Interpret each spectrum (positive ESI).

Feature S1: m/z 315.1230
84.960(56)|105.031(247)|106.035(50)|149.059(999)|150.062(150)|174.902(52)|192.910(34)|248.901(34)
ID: [M+H]+ of C18H18O5, probably Diethylene glycol dibenzoate, O=C(OCCOCCOC(=O)c1ccccc1)c1ccccc1. A better scan would help confirm this. (p = 0.83). Observed at 11 s.
Chance of each structure for C18H18O5 [M+H]+: Diethylene glycol dibenzoate, O=C(OCCOCCOC(=O)c1ccccc1)c1ccccc1 0.83; other 0.17
Annotated peaks: 149.059 C9H9O2+ (*CCOC(=O)c1ccccc1)

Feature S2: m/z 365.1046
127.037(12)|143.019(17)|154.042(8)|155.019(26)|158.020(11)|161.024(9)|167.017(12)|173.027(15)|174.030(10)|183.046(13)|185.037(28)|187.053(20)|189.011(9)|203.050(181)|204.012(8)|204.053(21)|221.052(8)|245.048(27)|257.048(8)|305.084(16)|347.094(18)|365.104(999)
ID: Likely formula C12H22O11 ([M+Na]+, ion C12H22NaO11+). Observed at 16 s.

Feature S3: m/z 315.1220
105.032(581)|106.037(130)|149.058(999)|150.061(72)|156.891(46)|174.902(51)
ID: [M+H]+ of C18H18O5, probably Diethylene glycol dibenzoate, O=C(OCCOCCOC(=O)c1ccccc1)c1ccccc1. A better scan would help confirm this. (p = 0.81). Observed at 50 s.
Chance of each structure for C18H18O5 [M+H]+: Diethylene glycol dibenzoate, O=C(OCCOCCOC(=O)c1ccccc1)c1ccccc1 0.81; other 0.19
Annotated peaks: 149.058 C9H9O2+ (*CCOC(=O)c1ccccc1)

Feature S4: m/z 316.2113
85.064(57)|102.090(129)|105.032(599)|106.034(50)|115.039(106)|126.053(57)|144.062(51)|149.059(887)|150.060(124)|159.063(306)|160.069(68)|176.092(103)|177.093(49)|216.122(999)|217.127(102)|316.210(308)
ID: [M+H]+ of C16H29NO5; best candidate, uncertain: COC(=O)CCC(=O)OCCN1C(C)(C)CC(O)CC1(C)C. A better scan would help confirm this. (p = 0.57). Observed at 106 s.
Chance of each structure for C16H29NO5 [M+H]+: COC(=O)CCC(=O)OCCN1C(C)(C)CC(O)CC1(C)C 0.57; C=C(CC(=O)OC)OOCCN1C(C)(C)CC(O)CC1(C)C 0.05; COC(=O)CCC(=O)OCCN1C(C)(C)CCC(O)C1(C)C 0.03; other 0.35
Annotated peaks: 316.210 precursor; 216.122 C10H18NO4+; 176.092 C7H14NO4+; 149.059 C9H9O2+; 126.053 C6H8NO2+; 115.039 C5H7O3+; 85.064 C5H9O+

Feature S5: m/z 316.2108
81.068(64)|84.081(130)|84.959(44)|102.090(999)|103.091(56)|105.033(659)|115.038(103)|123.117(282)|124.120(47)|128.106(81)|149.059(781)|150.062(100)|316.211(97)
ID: Likely formula C16H29NO5 ([M+H]+, ion C16H30NO5+). Class: Fatty Acyls. (p = 0.89). Observed at 148 s.
Chance of each structure for C16H29NO5 [M+H]+: COC(=O)CCC(=O)OCCN1C(C)(C)CC(O)CC1(C)C 0.21; COC(=O)CCC(=O)OC1CC(C)(C)N(CCO)C(C)(C)C1 (in silico) 0.06; other 0.73
Annotated peaks: 316.211 precursor; 149.059 C9H9O2+; 128.106 C7H14NO+; 123.117 C9H15+; 115.038 C5H7O3+; 105.033 C7H5O+; 102.090 C5H12NO+; 84.081 C5H10N+; 81.068 C6H9+

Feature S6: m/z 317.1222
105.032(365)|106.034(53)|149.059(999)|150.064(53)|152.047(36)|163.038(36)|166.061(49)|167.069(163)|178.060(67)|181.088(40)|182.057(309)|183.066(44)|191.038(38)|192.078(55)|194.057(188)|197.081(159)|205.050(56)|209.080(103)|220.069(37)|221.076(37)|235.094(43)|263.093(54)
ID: Likely formula C14H20O8 ([M+H]+, ion C14H21O8+). A better scan would help confirm this. (p = 0.78). Observed at 157 s.
Annotated peaks: 263.093 C14H15O5+ (3 H2O lost); 209.080 C11H13O4+; 205.050 C11H9O4+; 197.081 C10H13O4+; 183.066 C9H11O4+; 167.069 C9H11O3+; 149.059 C9H9O2+; 105.032 C7H5O+

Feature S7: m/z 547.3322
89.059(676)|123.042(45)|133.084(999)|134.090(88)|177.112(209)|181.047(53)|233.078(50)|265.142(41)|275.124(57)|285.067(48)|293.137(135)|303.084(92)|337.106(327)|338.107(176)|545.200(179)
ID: The ion is C24H51O13+. A better scan would help confirm this. Much of the strong signal is not assigned to this ion. Observed at 199 s.

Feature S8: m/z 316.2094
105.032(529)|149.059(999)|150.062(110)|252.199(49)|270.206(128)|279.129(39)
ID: Ion formula probably C16H30NO5+. A better scan would help confirm this. (p = 0.85). Observed at 203 s.
Annotated peaks: 270.206 C15H28NO3+ (CH2O2 lost); 252.199 C15H26NO2+ (CH2O2 + H2O lost); 149.059 C9H9O2+; 105.032 C7H5O+

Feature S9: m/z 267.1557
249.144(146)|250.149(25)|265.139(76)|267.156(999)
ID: [M+Na]+ of C13H24O4; a weak lead is Brassylic acid, O=C(O)CCCCCCCCCCCC(=O)O or something close to it. (p = 0.54). Observed at 204 s.
Chance of each structure for C13H24O4 [M+Na]+: Brassylic acid, O=C(O)CCCCCCCCCCCC(=O)O 0.41; 7-Megastigmene-3,5,6,9-tetraol, CC(O)C=CC1(O)C(C)(C)CC(O)CC1(C)O 0.03; other 0.56
Annotated peaks: 267.156 precursor; 249.144 C13H22NaO3+ (H2O lost)

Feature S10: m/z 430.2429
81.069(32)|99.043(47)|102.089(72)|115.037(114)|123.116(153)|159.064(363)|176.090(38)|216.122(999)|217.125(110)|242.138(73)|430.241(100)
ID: [M+H]+ of C21H35NO8, probably COC(=O)CCC(=O)OCCN1C(C)(C)CC(OC(=O)CCC(=O)OC)CC1(C)C. (p = 0.78). Observed at 206 s.
Chance of each structure for C21H35NO8 [M+H]+: COC(=O)CCC(=O)OCCN1C(C)(C)CC(OC(=O)CCC(=O)OC)CC1(C)C 0.78; other 0.22
Annotated peaks: 430.241 precursor; 242.138 C12H20NO4+; 216.122 C10H18NO4+; 159.064 C7H11O4+ (*CCOC(=O)CCC(=O)OC); 123.116 C9H15+; 99.043 C5H7O2+

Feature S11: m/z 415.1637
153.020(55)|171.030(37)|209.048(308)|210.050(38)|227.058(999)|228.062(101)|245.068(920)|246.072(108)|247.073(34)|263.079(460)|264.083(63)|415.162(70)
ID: Likely calcium adduct ion: CaC18H31O8+. A better scan would help confirm this. (p = 0.65). Observed at 214 s.

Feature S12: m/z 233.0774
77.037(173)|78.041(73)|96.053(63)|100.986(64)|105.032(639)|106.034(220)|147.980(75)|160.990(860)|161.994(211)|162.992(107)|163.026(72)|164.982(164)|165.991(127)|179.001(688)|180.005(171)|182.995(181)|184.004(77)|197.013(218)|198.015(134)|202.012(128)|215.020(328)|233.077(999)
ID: The ion is C11H14NaO4+. Much of the strong signal is not assigned to this ion. Observed at 225 s.

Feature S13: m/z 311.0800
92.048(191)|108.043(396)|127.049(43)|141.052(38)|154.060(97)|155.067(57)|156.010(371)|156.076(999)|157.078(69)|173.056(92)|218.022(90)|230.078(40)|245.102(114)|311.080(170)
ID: [M+H]+ of C12H14N4O4S, probably Sulfadimethoxine, COc1cc(NS(=O)(=O)c2ccc(N)cc2)nc(OC)n1. (p = 0.79). Observed at 235 s.
Chance of each structure for C12H14N4O4S [M+H]+: Sulfadimethoxine, COc1cc(NS(=O)(=O)c2ccc(N)cc2)nc(OC)n1 0.79; sulphamoprine, COc1cc(OC)nc(NS(=O)(=O)c2ccc(N)cc2)n1 0.09; Sulfadoxine, COc1ncnc(NS(=O)(=O)c2ccc(N)cc2)c1OC 0.05; other 0.07
Annotated peaks: 311.080 precursor; 245.102 C12H13N4O2+ (H2O2S lost); 173.056 C6H9N2O4+; 156.076 C6H10N3O2+ (*Nc1cc(OC)nc(OC)n1); 154.060 C6H8N3O2+ (*Nc1cc(OC)nc(OC)n1); 127.049 C5H7N2O2+; 92.048 C6H6N+ (*c1ccc(N)cc1)

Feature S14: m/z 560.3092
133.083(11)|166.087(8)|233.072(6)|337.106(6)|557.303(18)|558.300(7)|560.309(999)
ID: Ion formula probably C27H46NO11+. A better scan would help confirm this. Observed at 238 s.

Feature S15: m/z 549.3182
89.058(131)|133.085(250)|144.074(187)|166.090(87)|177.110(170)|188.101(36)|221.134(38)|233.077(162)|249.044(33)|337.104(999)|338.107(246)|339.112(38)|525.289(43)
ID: Ion formula probably C23H49O14+. A better scan would help confirm this. Much of the strong signal is not assigned to this ion. Observed at 238 s.

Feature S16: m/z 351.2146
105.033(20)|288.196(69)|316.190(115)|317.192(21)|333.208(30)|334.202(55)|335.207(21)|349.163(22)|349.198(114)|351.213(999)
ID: Ion formula probably C18H32NaO5+. Observed at 258 s.

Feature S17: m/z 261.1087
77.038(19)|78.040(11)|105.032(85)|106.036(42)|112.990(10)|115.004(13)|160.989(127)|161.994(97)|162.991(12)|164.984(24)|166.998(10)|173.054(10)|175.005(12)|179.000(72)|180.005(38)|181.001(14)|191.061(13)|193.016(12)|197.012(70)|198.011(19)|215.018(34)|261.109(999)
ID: Likely calcium adduct ion: CaC10H23NO2S+. (p = 0.59). Observed at 272 s.

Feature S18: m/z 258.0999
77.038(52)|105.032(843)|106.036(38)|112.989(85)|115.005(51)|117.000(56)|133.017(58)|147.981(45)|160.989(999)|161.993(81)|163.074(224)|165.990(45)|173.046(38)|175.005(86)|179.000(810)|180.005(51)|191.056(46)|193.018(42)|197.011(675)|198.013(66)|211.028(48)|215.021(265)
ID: Likely metal adduct ion. (p = 0.55). Observed at 273 s.

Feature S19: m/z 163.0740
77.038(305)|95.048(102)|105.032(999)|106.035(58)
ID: Ion formula probably C10H11O2+. A better scan would help confirm this. (p = 0.83). Observed at 274 s.
Chance of each structure: Benzoylacetone, CC(=O)CC(=O)c1ccccc1 as [M+H]+ 0.25; 2-hydroxypropyl benzoate, CC(O)COC(=O)c1ccccc1 as [M+H-H2O]+ 0.04; Allyl benzoate, C=CCOC(=O)c1ccccc1 as [M+H]+ 0.03; other 0.68
Annotated peaks: 105.032 C7H5O+ (C3H6O lost); 95.048 C6H7O+ (C4H4O lost); 77.038 C6H5+ (C4H6O2 lost)

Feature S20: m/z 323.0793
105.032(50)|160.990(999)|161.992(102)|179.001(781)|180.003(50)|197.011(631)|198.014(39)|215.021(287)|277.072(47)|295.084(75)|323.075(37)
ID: Likely metal adduct ion. (p = 0.71). Observed at 277 s.

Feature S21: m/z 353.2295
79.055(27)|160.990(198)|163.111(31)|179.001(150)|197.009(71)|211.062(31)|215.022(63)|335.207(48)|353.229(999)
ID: Ion formula probably C18H34NaO5+. A better scan would help confirm this. Observed at 278 s.

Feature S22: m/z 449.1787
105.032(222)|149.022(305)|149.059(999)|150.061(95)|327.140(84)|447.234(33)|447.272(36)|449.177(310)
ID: Ion formula probably C21H30NaO9+. A better scan would help confirm this. (p = 0.72). Observed at 306 s.
Annotated peaks: 449.177 precursor; 327.140 C14H24NaO7+

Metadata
Species: Homo sapiens
MS platform: maXis
Sample: clinical group: pregnant; method: C18 RP-UHPLC, positive, Bruker maXis Impact; material: rectal swab; treatment: after probiotic supplement
Data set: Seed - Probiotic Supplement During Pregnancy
